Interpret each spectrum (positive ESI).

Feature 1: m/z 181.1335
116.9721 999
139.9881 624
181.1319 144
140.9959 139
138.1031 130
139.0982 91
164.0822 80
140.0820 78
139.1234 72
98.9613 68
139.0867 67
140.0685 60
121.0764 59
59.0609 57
By mass alone: 139.1234 C8H15N2+, 139.0982 C6H11N4+, 139.0867 C7H11N2O+, 121.0764 C7H9N2+, 59.0609 C2H7N2+. Formula: undetermined. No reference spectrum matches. Retention 449 s.

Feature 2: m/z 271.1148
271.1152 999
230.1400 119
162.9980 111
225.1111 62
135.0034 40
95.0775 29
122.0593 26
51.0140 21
Reads as inorganic or metal-containing ion. A better scan would help confirm this. Estimated probability 0.78. Retention 453 s.

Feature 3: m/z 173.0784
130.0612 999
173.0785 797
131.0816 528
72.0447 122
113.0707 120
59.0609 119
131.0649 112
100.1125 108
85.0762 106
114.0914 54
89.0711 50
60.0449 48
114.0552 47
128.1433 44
By mass alone: 131.0816 C5H11N2O2+, 113.0707 C5H9N2O+. Formula: undetermined. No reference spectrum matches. Retention 450 s.

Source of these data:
MS platform: Q Exactive
Preparation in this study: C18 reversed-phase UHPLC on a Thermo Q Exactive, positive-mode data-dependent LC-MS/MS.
Run details: run type: standard; material: standard mix; method: C18 reversed-phase UHPLC, Q Exactive, positive mode
Project: EMP 500 Metabolomics
Accession: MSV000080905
